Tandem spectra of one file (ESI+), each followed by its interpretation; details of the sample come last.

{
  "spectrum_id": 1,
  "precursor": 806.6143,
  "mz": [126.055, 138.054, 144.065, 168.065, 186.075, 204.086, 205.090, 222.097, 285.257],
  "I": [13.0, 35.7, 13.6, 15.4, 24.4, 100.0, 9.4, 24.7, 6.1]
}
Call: Low-mass fragments fit 144.065 C6H10NO3+, 126.055 C6H8NO2+. Eluted at 7.4 min.

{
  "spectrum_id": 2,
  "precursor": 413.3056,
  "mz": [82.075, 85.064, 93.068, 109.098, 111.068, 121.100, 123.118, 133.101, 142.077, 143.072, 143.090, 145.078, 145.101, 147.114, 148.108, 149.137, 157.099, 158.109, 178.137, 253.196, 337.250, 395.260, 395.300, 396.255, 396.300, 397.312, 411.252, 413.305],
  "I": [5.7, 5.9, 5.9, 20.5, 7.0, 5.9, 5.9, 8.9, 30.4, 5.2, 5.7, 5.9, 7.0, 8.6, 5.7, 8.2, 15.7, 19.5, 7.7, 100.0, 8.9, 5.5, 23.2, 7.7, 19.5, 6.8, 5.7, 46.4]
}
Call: Likely formula C27H40O3 ([M+H]+, ion C27H41O3+). Eluted at 7.4 min.

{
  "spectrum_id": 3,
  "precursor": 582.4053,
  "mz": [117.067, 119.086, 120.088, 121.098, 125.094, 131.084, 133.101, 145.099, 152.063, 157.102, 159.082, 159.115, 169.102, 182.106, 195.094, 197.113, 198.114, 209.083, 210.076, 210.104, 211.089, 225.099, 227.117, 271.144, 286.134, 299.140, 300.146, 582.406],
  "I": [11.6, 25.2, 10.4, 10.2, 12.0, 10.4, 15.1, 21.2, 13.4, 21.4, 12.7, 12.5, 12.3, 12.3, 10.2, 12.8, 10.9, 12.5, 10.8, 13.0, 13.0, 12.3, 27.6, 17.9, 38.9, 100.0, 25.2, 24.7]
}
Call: Low-mass fragments fit 133.101 C10H13+, 119.086 C9H11+. Eluted at 7.4 min.

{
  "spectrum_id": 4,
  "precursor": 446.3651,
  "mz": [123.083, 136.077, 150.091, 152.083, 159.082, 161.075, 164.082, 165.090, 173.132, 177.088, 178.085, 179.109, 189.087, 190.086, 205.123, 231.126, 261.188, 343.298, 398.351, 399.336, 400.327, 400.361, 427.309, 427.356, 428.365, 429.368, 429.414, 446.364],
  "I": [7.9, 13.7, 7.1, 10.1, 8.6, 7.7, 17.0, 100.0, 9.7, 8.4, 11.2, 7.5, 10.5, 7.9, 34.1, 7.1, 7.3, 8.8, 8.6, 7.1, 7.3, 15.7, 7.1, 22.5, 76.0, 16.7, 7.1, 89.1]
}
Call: Low-mass fragments fit 173.132 C13H17+, 150.091 C9H12NO+. Eluted at 7.5 min.

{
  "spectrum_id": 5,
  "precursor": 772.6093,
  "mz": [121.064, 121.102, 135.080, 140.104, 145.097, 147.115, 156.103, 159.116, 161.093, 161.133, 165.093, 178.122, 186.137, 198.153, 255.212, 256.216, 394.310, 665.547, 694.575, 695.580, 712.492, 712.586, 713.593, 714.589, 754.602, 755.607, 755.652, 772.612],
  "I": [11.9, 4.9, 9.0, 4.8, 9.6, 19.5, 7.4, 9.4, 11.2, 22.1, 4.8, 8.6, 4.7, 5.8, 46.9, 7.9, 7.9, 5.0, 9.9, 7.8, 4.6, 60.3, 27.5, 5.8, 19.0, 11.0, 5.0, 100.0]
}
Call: Neutral losses: C2H4O2 to 712.586. Low-mass fragments fit 159.116 C12H15+, 145.097 C6H13N2O2+. Eluted at 7.7 min.

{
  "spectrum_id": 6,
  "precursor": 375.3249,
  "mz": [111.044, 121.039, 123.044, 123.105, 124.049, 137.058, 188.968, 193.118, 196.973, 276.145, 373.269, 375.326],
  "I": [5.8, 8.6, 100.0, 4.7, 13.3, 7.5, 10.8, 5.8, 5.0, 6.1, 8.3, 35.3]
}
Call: Low-mass fragments fit 123.044 C7H7O2+, 111.044 C6H7O2+. Eluted at 7.8 min.

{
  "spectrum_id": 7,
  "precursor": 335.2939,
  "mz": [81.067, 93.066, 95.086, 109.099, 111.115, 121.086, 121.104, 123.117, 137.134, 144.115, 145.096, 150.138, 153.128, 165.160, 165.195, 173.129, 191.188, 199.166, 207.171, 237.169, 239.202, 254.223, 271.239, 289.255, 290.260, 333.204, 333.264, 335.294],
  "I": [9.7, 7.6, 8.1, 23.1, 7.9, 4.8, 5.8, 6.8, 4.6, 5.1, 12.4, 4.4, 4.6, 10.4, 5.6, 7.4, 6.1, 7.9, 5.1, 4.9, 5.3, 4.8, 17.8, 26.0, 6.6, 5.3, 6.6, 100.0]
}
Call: Best ion formula, uncertain: C22H39O2+. Eluted at 8.1 min.

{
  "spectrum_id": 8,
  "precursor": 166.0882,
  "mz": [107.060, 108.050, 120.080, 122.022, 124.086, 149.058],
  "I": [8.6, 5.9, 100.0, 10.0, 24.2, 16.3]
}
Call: No confident match or formula. Eluted at 8.1 min.

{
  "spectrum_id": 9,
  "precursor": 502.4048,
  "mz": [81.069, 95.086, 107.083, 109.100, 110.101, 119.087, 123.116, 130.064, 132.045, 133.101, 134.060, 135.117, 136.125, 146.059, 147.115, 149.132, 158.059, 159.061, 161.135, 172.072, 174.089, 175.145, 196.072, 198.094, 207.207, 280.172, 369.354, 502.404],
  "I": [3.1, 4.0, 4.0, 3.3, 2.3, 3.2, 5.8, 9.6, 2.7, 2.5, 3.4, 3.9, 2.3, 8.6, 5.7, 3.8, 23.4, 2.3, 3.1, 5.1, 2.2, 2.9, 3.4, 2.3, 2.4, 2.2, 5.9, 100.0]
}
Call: Best ion formula, uncertain: C35H52NO+. Estimated probability 0.68. Eluted at 8.4 min.
Possible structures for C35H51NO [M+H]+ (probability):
- CC(C)CCCC(C)C1CCC2C3CC=C4CC(C5C(=O)Nc6ccccc65)CCC4(C)C3CCC12C (in silico), p=9%
- CC(C)CCCC(C)C1CCC2C3CC=C4CC(c5c[nH]c6ccc(O)cc56)CCC4(C)C3CCC12C (in silico), p=3%
- something else, p=88%
Peaks:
- m/z 81.069 C6H9+
- m/z 109.100 C8H13+
- m/z 123.116 C9H15+
- m/z 130.064 C9H8N+
- m/z 132.045 C8H6NO+
- m/z 133.101 C10H13+
- m/z 134.060 C8H8NO+
- m/z 135.117 C10H15+
- m/z 146.059 C9H8NO+
- m/z 147.115 C11H15+
- m/z 149.132 C11H17+
- m/z 158.059 C10H8NO+
- m/z 502.404 precursor

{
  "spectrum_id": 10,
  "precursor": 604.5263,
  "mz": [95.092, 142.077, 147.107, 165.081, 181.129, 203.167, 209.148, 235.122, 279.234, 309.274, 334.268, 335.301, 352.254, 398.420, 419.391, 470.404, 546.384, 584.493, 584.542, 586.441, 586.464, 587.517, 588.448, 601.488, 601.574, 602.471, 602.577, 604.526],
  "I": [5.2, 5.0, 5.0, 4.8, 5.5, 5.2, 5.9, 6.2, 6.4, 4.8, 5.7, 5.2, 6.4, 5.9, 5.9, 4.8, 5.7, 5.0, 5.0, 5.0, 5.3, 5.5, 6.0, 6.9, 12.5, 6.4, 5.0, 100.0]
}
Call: The ion is C36H71NNaO4+. Another ion of the same compound would help confirm this. Eluted at 8.4 min.

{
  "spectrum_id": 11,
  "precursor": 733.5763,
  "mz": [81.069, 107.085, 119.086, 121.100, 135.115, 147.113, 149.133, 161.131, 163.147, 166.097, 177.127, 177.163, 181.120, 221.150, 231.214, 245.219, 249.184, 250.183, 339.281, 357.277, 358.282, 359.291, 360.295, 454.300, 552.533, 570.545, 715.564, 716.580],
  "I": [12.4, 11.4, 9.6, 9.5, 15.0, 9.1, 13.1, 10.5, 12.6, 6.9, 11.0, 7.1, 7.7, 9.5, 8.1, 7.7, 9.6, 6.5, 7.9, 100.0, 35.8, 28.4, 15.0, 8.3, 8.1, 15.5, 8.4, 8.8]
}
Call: Likely formula C48H76O5 ([M+H]+, ion C48H77O5+). Eluted at 8.5 min.

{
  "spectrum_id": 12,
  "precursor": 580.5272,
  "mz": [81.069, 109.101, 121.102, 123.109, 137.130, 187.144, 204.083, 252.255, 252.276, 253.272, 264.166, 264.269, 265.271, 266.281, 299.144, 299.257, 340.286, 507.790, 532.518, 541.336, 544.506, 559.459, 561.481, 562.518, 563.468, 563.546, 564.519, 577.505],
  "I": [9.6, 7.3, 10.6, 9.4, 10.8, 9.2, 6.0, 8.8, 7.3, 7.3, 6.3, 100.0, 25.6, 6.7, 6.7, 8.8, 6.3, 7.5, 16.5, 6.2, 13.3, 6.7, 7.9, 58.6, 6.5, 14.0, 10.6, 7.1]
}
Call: Best ion formula, uncertain: C36H70NO4+. Eluted at 8.5 min.

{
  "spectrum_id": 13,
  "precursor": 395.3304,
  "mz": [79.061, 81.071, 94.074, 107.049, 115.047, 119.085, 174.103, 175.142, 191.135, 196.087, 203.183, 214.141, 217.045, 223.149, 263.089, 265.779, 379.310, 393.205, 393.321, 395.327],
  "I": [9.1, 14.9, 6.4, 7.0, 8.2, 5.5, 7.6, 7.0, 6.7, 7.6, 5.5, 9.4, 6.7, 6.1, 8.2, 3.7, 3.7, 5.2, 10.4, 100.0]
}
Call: Low-mass fragments fit 119.085 C9H11+, 107.049 C7H7O+. Eluted at 8.9 min.

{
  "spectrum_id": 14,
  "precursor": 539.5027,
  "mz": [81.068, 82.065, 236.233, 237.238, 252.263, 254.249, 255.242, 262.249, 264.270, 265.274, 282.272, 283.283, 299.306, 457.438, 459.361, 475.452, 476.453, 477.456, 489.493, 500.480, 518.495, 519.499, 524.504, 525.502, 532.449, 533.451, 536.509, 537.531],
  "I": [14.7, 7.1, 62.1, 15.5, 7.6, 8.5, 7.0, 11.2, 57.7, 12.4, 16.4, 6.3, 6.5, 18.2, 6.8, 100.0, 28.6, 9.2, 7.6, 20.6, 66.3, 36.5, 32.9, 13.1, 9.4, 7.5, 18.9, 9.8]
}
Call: Best ion formula, uncertain: C34H67O4+. Some main peaks are unassigned, so the spectrum may be mixed. Eluted at 9.1 min.

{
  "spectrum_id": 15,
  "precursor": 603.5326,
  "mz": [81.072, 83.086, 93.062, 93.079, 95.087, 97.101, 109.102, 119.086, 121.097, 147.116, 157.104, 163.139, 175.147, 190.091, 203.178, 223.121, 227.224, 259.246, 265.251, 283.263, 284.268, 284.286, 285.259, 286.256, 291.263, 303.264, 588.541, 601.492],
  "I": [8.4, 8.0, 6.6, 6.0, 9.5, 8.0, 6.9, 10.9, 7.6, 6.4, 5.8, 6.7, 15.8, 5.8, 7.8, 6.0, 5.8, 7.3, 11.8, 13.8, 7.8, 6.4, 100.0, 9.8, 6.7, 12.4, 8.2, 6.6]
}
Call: Best ion formula, uncertain: C39H71O4+. This spectrum alone may not be enough to confirm it. Eluted at 9.4 min.

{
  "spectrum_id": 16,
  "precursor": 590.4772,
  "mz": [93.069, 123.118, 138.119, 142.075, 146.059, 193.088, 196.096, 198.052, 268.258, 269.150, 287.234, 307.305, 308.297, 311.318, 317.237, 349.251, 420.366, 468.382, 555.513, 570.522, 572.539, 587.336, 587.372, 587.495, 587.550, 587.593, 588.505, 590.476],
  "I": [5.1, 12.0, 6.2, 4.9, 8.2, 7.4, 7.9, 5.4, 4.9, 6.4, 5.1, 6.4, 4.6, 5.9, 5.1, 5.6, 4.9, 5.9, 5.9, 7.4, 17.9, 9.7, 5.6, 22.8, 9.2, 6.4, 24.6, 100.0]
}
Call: Best ion formula, uncertain: C34H65NNaO5+. Another ion of the same compound would help confirm this. Eluted at 9.5 min.

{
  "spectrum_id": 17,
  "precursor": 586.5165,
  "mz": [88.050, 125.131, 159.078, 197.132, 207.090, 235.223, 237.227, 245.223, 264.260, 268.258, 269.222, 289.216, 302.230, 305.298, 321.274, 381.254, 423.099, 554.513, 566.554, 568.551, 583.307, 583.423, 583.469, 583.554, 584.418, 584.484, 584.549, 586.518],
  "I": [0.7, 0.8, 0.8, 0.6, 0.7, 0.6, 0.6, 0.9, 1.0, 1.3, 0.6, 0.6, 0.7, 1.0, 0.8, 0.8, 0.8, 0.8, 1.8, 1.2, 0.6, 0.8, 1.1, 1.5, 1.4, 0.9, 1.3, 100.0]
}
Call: The ion is C36H69NNaO3+. Another ion of the same compound would help confirm this. Eluted at 9.7 min.

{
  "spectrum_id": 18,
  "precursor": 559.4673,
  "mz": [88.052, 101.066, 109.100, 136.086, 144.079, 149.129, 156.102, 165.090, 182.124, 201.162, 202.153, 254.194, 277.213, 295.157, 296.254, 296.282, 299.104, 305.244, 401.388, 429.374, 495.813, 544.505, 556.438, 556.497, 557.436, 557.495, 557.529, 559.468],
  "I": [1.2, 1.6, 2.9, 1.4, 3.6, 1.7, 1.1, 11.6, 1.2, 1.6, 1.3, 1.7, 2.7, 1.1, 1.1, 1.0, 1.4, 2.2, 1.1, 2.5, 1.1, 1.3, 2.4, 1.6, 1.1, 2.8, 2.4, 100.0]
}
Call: Low-mass fragments fit 156.102 C8H14NO2+. Eluted at 9.9 min.

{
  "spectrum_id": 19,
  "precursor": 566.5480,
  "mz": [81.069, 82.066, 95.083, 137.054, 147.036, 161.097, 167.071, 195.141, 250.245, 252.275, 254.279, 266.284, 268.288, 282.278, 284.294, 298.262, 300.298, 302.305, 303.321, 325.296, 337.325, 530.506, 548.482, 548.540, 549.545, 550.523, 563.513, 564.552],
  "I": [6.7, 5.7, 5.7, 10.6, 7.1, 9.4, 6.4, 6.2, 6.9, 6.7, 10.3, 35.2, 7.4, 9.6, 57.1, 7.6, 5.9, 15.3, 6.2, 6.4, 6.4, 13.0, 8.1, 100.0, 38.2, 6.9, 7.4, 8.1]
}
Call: A weak lead: Cer 36:1;O2, C36H71NO3, [M+H]+. Estimated probability 0.52. Eluted at 10.0 min.
Peaks:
- m/z 81.069 C6H9+
- m/z 82.066 C5H8N+
- m/z 266.284 C18H36N+
- m/z 282.278 C18H36NO+
- m/z 284.294 C18H38NO+
- m/z 302.305 C18H40NO2+
- m/z 530.506 C36H66O2+•
- m/z 548.540 C36H70NO2+ loss of H2O

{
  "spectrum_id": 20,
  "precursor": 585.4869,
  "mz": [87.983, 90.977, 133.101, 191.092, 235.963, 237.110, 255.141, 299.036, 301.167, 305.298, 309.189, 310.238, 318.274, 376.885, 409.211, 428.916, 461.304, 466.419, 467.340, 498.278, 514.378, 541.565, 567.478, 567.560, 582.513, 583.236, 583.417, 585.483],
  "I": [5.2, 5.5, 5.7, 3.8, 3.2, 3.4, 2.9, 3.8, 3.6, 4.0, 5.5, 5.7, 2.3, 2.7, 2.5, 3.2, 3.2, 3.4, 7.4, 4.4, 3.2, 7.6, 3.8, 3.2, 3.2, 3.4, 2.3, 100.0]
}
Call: Best ion formula, uncertain: C38H65O4+. Eluted at 10.0 min.

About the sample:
Sample origin: Homo sapiens
Instrument: maXis
This injection: clinical group: healthy; extract: methanol-water (1:1); method: reverse phase C18, ESI positive, maXis II; material: feces
Project: twin study
